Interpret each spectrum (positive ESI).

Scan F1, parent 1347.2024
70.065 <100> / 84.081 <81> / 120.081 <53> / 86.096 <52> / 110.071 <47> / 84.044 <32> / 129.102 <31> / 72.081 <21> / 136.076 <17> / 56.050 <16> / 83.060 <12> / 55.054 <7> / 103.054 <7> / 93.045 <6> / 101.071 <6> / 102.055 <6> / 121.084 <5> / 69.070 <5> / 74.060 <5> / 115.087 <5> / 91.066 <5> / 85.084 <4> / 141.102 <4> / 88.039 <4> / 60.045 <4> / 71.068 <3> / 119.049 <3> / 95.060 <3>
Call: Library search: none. No formula scored well. Low-mass fragments fit 136.076 C8H10NO+, 129.102 C6H13N2O+, 120.081 C8H10N+, 110.071 C5H8N3+, 103.054 C8H7+, 102.055 C4H8NO2+, 101.071 C4H9N2O+, 93.045 C5H5N2+, 86.096 C5H12N+, 84.081 C5H10N+, 84.044 C4H6NO+, 83.060 C4H7N2+, 72.081 C4H10N+, 70.065 C4H8N+, 69.070 C5H9+, 56.050 C3H6N+, 55.054 C4H7+. Often a marker: 136.076 (tyrosine immonium), 120.081 (phenylalanine immonium), 110.071 (histidine immonium); isomers are possible. It comes off at 4.8 min.

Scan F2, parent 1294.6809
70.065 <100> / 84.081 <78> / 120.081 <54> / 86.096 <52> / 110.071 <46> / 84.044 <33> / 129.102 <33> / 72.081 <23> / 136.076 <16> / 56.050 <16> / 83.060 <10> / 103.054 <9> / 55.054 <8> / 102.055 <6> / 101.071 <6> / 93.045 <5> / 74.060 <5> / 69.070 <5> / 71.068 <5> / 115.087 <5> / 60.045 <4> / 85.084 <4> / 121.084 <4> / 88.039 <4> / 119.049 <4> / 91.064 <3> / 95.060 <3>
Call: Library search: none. No formula scored well. Low-mass fragments fit 136.076 C8H10NO+, 129.102 C6H13N2O+, 120.081 C8H10N+, 110.071 C5H8N3+, 103.054 C8H7+, 102.055 C4H8NO2+, 101.071 C4H9N2O+, 93.045 C5H5N2+, 86.096 C5H12N+, 84.081 C5H10N+, 84.044 C4H6NO+, 83.060 C4H7N2+, 74.060 C3H8NO+, 72.081 C4H10N+, 70.065 C4H8N+, 69.070 C5H9+, 56.050 C3H6N+, 55.054 C4H7+. Often a marker: 136.076 (tyrosine immonium), 120.081 (phenylalanine immonium), 110.071 (histidine immonium); isomers are possible. It comes off at 4.8 min.

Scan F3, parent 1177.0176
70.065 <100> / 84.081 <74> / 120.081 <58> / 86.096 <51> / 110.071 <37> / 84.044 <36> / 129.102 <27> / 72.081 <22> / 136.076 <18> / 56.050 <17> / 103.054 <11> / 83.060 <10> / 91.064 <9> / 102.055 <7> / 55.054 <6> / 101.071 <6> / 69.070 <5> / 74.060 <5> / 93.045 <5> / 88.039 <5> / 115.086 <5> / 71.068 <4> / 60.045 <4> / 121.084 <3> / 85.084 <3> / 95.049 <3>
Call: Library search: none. No formula scored well. Low-mass fragments fit 136.076 C8H10NO+, 129.102 C6H13N2O+, 120.081 C8H10N+, 110.071 C5H8N3+, 103.054 C8H7+, 102.055 C4H8NO2+, 101.071 C4H9N2O+, 86.096 C5H12N+, 84.081 C5H10N+, 84.044 C4H6NO+, 83.060 C4H7N2+, 74.060 C3H8NO+, 72.081 C4H10N+, 70.065 C4H8N+, 69.070 C5H9+, 56.050 C3H6N+, 55.054 C4H7+. Often a marker: 136.076 (tyrosine immonium), 120.081 (phenylalanine immonium), 110.071 (histidine immonium); isomers are possible. It comes off at 4.8 min.

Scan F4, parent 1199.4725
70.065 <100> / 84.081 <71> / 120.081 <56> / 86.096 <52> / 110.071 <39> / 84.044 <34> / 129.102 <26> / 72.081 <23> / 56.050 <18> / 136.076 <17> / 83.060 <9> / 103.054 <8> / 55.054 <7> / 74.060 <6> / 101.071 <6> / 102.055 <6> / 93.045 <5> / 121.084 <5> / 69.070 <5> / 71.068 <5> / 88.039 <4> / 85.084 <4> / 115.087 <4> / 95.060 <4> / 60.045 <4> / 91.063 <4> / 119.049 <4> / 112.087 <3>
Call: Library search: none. No formula scored well. Low-mass fragments fit 136.076 C8H10NO+, 129.102 C6H13N2O+, 120.081 C8H10N+, 110.071 C5H8N3+, 103.054 C8H7+, 102.055 C4H8NO2+, 101.071 C4H9N2O+, 93.045 C5H5N2+, 86.096 C5H12N+, 84.081 C5H10N+, 84.044 C4H6NO+, 83.060 C4H7N2+, 74.060 C3H8NO+, 72.081 C4H10N+, 70.065 C4H8N+, 56.050 C3H6N+, 55.054 C4H7+. Often a marker: 136.076 (tyrosine immonium), 120.081 (phenylalanine immonium), 110.071 (histidine immonium); isomers are possible. It comes off at 4.8 min.

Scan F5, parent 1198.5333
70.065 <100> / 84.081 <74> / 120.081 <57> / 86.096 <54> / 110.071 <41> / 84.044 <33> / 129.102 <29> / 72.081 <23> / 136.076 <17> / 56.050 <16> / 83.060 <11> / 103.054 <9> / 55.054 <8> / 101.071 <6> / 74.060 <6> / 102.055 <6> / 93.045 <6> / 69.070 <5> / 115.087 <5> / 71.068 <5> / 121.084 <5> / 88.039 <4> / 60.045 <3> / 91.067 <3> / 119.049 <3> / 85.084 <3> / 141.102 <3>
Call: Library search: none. No formula scored well. Low-mass fragments fit 136.076 C8H10NO+, 129.102 C6H13N2O+, 120.081 C8H10N+, 110.071 C5H8N3+, 103.054 C8H7+, 102.055 C4H8NO2+, 101.071 C4H9N2O+, 93.045 C5H5N2+, 86.096 C5H12N+, 84.081 C5H10N+, 84.044 C4H6NO+, 83.060 C4H7N2+, 74.060 C3H8NO+, 72.081 C4H10N+, 70.065 C4H8N+, 69.070 C5H9+, 56.050 C3H6N+, 55.054 C4H7+. Often a marker: 136.076 (tyrosine immonium), 120.081 (phenylalanine immonium), 110.071 (histidine immonium); isomers are possible. It comes off at 4.8 min.

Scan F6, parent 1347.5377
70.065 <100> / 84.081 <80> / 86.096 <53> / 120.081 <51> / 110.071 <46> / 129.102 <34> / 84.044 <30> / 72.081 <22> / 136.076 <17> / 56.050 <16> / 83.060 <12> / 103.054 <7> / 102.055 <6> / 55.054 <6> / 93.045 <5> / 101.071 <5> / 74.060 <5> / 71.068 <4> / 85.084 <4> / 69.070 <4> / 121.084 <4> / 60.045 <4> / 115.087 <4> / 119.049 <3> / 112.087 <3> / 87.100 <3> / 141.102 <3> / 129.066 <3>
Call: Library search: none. No formula scored well. Low-mass fragments fit 136.076 C8H10NO+, 129.102 C6H13N2O+, 120.081 C8H10N+, 110.071 C5H8N3+, 103.054 C8H7+, 102.055 C4H8NO2+, 101.071 C4H9N2O+, 93.045 C5H5N2+, 86.096 C5H12N+, 84.081 C5H10N+, 84.044 C4H6NO+, 83.060 C4H7N2+, 74.060 C3H8NO+, 72.081 C4H10N+, 70.065 C4H8N+, 56.050 C3H6N+, 55.054 C4H7+. Often a marker: 136.076 (tyrosine immonium), 120.081 (phenylalanine immonium), 110.071 (histidine immonium); isomers are possible. It comes off at 4.8 min.

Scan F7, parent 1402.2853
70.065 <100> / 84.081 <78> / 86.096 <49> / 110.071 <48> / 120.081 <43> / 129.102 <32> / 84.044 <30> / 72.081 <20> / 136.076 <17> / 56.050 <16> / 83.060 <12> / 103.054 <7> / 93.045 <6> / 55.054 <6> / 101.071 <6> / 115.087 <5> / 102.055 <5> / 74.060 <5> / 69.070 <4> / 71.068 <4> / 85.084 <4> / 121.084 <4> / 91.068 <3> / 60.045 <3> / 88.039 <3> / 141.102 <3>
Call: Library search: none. No formula scored well. Low-mass fragments fit 136.076 C8H10NO+, 129.102 C6H13N2O+, 120.081 C8H10N+, 115.087 C5H11N2O+, 110.071 C5H8N3+, 103.054 C8H7+, 102.055 C4H8NO2+, 101.071 C4H9N2O+, 93.045 C5H5N2+, 86.096 C5H12N+, 84.081 C5H10N+, 84.044 C4H6NO+, 83.060 C4H7N2+, 72.081 C4H10N+, 70.065 C4H8N+, 56.050 C3H6N+, 55.054 C4H7+. Often a marker: 136.076 (tyrosine immonium), 120.081 (phenylalanine immonium), 110.071 (histidine immonium); isomers are possible. It comes off at 4.8 min.

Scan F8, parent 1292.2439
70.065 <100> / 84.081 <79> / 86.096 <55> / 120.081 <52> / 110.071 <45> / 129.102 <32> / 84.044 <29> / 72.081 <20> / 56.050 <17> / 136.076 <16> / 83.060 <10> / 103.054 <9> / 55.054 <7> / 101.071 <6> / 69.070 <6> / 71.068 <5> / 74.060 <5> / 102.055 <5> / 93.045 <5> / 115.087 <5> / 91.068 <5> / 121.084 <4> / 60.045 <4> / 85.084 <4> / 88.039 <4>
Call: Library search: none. No formula scored well. Low-mass fragments fit 136.076 C8H10NO+, 129.102 C6H13N2O+, 120.081 C8H10N+, 110.071 C5H8N3+, 103.054 C8H7+, 102.055 C4H8NO2+, 101.071 C4H9N2O+, 86.096 C5H12N+, 84.081 C5H10N+, 84.044 C4H6NO+, 83.060 C4H7N2+, 74.060 C3H8NO+, 72.081 C4H10N+, 70.065 C4H8N+, 69.070 C5H9+, 56.050 C3H6N+, 55.054 C4H7+. Often a marker: 136.076 (tyrosine immonium), 120.081 (phenylalanine immonium), 110.071 (histidine immonium); isomers are possible. It comes off at 4.8 min.

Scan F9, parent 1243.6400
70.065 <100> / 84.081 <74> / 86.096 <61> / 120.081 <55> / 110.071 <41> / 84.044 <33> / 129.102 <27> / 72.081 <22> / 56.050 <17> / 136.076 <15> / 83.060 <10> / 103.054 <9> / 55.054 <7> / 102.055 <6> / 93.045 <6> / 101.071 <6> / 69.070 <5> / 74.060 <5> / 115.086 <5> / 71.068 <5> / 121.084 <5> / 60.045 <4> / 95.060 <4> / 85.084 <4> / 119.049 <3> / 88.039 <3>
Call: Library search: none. No formula scored well. Low-mass fragments fit 136.076 C8H10NO+, 129.102 C6H13N2O+, 120.081 C8H10N+, 110.071 C5H8N3+, 103.054 C8H7+, 102.055 C4H8NO2+, 101.071 C4H9N2O+, 93.045 C5H5N2+, 86.096 C5H12N+, 84.081 C5H10N+, 84.044 C4H6NO+, 83.060 C4H7N2+, 74.060 C3H8NO+, 72.081 C4H10N+, 70.065 C4H8N+, 69.070 C5H9+, 56.050 C3H6N+, 55.054 C4H7+. Often a marker: 136.076 (tyrosine immonium), 120.081 (phenylalanine immonium), 110.071 (histidine immonium); isomers are possible. It comes off at 4.8 min.

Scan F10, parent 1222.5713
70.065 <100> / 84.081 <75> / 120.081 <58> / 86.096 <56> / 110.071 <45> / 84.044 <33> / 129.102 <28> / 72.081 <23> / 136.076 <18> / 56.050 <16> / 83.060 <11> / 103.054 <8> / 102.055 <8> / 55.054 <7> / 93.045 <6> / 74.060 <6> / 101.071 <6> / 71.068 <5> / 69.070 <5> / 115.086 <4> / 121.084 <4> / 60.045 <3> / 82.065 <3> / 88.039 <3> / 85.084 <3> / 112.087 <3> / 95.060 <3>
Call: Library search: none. No formula scored well. Low-mass fragments fit 136.076 C8H10NO+, 129.102 C6H13N2O+, 120.081 C8H10N+, 110.071 C5H8N3+, 103.054 C8H7+, 102.055 C4H8NO2+, 101.071 C4H9N2O+, 93.045 C5H5N2+, 86.096 C5H12N+, 84.081 C5H10N+, 84.044 C4H6NO+, 83.060 C4H7N2+, 74.060 C3H8NO+, 72.081 C4H10N+, 70.065 C4H8N+, 69.070 C5H9+, 56.050 C3H6N+, 55.054 C4H7+. Often a marker: 136.076 (tyrosine immonium), 120.081 (phenylalanine immonium), 110.071 (histidine immonium); isomers are possible. It comes off at 4.8 min.

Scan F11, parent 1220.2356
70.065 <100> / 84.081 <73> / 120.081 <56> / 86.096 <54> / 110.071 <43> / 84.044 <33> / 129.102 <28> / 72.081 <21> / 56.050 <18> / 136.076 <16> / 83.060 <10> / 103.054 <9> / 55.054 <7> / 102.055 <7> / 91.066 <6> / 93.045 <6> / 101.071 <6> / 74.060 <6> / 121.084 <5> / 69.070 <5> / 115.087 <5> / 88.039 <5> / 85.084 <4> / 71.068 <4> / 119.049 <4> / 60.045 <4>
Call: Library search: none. No formula scored well. Low-mass fragments fit 136.076 C8H10NO+, 129.102 C6H13N2O+, 120.081 C8H10N+, 110.071 C5H8N3+, 103.054 C8H7+, 102.055 C4H8NO2+, 101.071 C4H9N2O+, 93.045 C5H5N2+, 86.096 C5H12N+, 84.081 C5H10N+, 84.044 C4H6NO+, 83.060 C4H7N2+, 74.060 C3H8NO+, 72.081 C4H10N+, 70.065 C4H8N+, 69.070 C5H9+, 56.050 C3H6N+, 55.054 C4H7+. Often a marker: 136.076 (tyrosine immonium), 120.081 (phenylalanine immonium), 110.071 (histidine immonium); isomers are possible. It comes off at 4.8 min.

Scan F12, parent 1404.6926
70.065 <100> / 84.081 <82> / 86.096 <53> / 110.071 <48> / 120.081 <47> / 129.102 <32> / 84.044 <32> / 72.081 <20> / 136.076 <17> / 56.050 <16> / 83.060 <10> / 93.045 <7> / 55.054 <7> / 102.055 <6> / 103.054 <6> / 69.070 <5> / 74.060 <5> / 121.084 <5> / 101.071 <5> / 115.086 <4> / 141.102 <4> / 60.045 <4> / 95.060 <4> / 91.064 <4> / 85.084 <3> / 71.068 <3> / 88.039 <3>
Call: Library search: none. No formula scored well. Low-mass fragments fit 136.076 C8H10NO+, 129.102 C6H13N2O+, 120.081 C8H10N+, 110.071 C5H8N3+, 103.054 C8H7+, 102.055 C4H8NO2+, 93.045 C5H5N2+, 86.096 C5H12N+, 84.081 C5H10N+, 84.044 C4H6NO+, 83.060 C4H7N2+, 72.081 C4H10N+, 70.065 C4H8N+, 69.070 C5H9+, 56.050 C3H6N+, 55.054 C4H7+. Often a marker: 136.076 (tyrosine immonium), 120.081 (phenylalanine immonium), 110.071 (histidine immonium); isomers are possible. It comes off at 4.8 min.

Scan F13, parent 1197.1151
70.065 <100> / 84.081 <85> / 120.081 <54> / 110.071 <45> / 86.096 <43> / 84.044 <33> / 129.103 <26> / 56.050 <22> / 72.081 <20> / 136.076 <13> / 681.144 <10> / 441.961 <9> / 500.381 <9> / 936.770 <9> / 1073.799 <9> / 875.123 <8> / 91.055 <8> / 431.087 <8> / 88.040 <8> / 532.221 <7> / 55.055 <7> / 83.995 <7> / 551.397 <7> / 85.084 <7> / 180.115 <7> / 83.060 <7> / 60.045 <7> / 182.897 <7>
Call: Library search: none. No formula scored well. Low-mass fragments fit 136.076 C8H10NO+, 120.081 C8H10N+, 110.071 C5H8N3+, 91.055 C7H7+, 88.040 C3H6NO2+, 86.096 C5H12N+, 84.081 C5H10N+, 84.044 C4H6NO+, 83.060 C4H7N2+, 72.081 C4H10N+, 70.065 C4H8N+, 60.045 C2H6NO+, 56.050 C3H6N+, 55.055 C4H7+. Often a marker: 120.081 (phenylalanine immonium), 110.071 (histidine immonium), 86.096 (leucine or isoleucine immonium); isomers are possible. It comes off at 4.8 min.

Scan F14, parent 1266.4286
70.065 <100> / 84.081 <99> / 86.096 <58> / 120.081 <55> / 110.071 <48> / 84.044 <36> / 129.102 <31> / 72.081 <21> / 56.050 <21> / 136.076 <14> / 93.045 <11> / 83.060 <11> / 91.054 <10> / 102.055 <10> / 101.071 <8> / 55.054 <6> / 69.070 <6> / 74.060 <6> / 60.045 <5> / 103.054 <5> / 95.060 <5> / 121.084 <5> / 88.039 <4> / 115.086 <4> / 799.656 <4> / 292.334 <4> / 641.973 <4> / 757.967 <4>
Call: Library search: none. No formula scored well. Low-mass fragments fit 136.076 C8H10NO+, 129.102 C6H13N2O+, 120.081 C8H10N+, 110.071 C5H8N3+, 102.055 C4H8NO2+, 101.071 C4H9N2O+, 93.045 C5H5N2+, 91.054 C7H7+, 86.096 C5H12N+, 84.081 C5H10N+, 84.044 C4H6NO+, 83.060 C4H7N2+, 74.060 C3H8NO+, 72.081 C4H10N+, 70.065 C4H8N+, 69.070 C5H9+, 60.045 C2H6NO+, 56.050 C3H6N+, 55.054 C4H7+. Often a marker: 120.081 (phenylalanine immonium), 110.071 (histidine immonium), 86.096 (leucine or isoleucine immonium); isomers are possible. It comes off at 4.8 min.

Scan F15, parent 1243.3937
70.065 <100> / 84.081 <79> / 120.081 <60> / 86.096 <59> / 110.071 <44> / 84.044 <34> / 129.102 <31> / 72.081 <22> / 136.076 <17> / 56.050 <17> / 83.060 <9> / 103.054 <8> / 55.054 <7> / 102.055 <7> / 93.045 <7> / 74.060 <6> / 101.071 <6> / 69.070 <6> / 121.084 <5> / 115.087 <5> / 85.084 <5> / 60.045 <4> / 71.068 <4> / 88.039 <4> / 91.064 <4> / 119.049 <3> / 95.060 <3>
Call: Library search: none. No formula scored well. Low-mass fragments fit 136.076 C8H10NO+, 129.102 C6H13N2O+, 120.081 C8H10N+, 115.087 C5H11N2O+, 110.071 C5H8N3+, 103.054 C8H7+, 102.055 C4H8NO2+, 101.071 C4H9N2O+, 93.045 C5H5N2+, 86.096 C5H12N+, 84.081 C5H10N+, 84.044 C4H6NO+, 83.060 C4H7N2+, 74.060 C3H8NO+, 72.081 C4H10N+, 70.065 C4H8N+, 69.070 C5H9+, 56.050 C3H6N+, 55.054 C4H7+. Often a marker: 136.076 (tyrosine immonium), 120.081 (phenylalanine immonium), 110.071 (histidine immonium); isomers are possible. It comes off at 4.8 min.

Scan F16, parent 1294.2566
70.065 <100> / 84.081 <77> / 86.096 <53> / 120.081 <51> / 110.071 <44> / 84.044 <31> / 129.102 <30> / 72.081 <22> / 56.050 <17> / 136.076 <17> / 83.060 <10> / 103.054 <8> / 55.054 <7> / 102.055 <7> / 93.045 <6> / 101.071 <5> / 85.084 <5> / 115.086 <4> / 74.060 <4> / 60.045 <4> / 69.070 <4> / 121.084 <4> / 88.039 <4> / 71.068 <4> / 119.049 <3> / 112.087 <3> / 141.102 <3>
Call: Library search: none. No formula scored well. Low-mass fragments fit 136.076 C8H10NO+, 129.102 C6H13N2O+, 120.081 C8H10N+, 110.071 C5H8N3+, 103.054 C8H7+, 102.055 C4H8NO2+, 101.071 C4H9N2O+, 93.045 C5H5N2+, 86.096 C5H12N+, 84.081 C5H10N+, 84.044 C4H6NO+, 83.060 C4H7N2+, 72.081 C4H10N+, 70.065 C4H8N+, 56.050 C3H6N+, 55.054 C4H7+. Often a marker: 136.076 (tyrosine immonium), 120.081 (phenylalanine immonium), 110.071 (histidine immonium); isomers are possible. It comes off at 4.8 min.

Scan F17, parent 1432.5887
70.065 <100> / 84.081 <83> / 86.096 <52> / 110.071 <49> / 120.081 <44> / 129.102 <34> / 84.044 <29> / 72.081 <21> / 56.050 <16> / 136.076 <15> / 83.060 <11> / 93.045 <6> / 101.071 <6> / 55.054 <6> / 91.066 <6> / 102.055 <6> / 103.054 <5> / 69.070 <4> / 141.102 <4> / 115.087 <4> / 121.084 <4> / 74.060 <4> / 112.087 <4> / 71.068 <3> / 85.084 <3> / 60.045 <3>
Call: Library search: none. No formula scored well. Low-mass fragments fit 136.076 C8H10NO+, 129.102 C6H13N2O+, 120.081 C8H10N+, 110.071 C5H8N3+, 103.054 C8H7+, 102.055 C4H8NO2+, 101.071 C4H9N2O+, 93.045 C5H5N2+, 86.096 C5H12N+, 84.081 C5H10N+, 84.044 C4H6NO+, 83.060 C4H7N2+, 72.081 C4H10N+, 70.065 C4H8N+, 56.050 C3H6N+, 55.054 C4H7+. Often a marker: 136.076 (tyrosine immonium), 120.081 (phenylalanine immonium), 110.071 (histidine immonium); isomers are possible. It comes off at 4.8 min.

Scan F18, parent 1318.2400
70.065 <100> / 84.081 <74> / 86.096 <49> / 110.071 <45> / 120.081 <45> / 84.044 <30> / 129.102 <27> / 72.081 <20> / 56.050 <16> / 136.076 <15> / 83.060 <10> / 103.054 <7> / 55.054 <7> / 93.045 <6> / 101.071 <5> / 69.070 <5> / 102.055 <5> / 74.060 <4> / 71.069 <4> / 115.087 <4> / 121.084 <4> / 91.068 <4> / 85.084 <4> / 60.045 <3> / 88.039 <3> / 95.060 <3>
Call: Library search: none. No formula scored well. Low-mass fragments fit 136.076 C8H10NO+, 129.102 C6H13N2O+, 120.081 C8H10N+, 110.071 C5H8N3+, 103.054 C8H7+, 101.071 C4H9N2O+, 93.045 C5H5N2+, 86.096 C5H12N+, 84.081 C5H10N+, 84.044 C4H6NO+, 83.060 C4H7N2+, 72.081 C4H10N+, 70.065 C4H8N+, 69.070 C5H9+, 56.050 C3H6N+, 55.054 C4H7+. Often a marker: 136.076 (tyrosine immonium), 120.081 (phenylalanine immonium), 110.071 (histidine immonium); isomers are possible. It comes off at 4.8 min.

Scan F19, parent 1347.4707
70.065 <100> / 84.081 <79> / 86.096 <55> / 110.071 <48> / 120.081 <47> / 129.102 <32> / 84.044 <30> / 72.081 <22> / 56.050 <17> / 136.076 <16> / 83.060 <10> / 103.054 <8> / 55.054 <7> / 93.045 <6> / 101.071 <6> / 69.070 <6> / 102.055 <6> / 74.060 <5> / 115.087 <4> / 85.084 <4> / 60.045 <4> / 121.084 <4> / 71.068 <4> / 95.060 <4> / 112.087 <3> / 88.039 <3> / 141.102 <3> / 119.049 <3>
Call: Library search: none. No formula scored well. Low-mass fragments fit 136.076 C8H10NO+, 129.102 C6H13N2O+, 120.081 C8H10N+, 110.071 C5H8N3+, 103.054 C8H7+, 102.055 C4H8NO2+, 101.071 C4H9N2O+, 93.045 C5H5N2+, 86.096 C5H12N+, 84.081 C5H10N+, 84.044 C4H6NO+, 83.060 C4H7N2+, 72.081 C4H10N+, 70.065 C4H8N+, 69.070 C5H9+, 56.050 C3H6N+, 55.054 C4H7+. Often a marker: 136.076 (tyrosine immonium), 120.081 (phenylalanine immonium), 110.071 (histidine immonium); isomers are possible. It comes off at 4.8 min.

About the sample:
Organism or sample type: Mus musculus
Mass spectrometer: Q Exactive
Extract: 70% methanol
Genotype: Baat knockout
Material: blood serum
Data set: BAAT knockout mouse metabolome
